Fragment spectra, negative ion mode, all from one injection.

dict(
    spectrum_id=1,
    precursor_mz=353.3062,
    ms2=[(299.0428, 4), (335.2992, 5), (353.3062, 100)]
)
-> The ion is C22H41O3-. A better scan would help confirm this. Retention time: 8.5 min.

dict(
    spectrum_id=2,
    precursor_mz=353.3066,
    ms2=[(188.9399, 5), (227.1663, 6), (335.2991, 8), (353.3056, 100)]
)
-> The ion is C22H41O3-. A better scan would help confirm this. Retention time: 8.5 min.

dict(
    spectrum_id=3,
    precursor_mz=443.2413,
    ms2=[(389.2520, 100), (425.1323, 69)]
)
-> Tentative composition C20H40ClO8-. This ion alone may not settle the call. Retention time: 8.6 min.

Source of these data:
Acquired on: Bruker timsTOF
Sample: run type: blank
Data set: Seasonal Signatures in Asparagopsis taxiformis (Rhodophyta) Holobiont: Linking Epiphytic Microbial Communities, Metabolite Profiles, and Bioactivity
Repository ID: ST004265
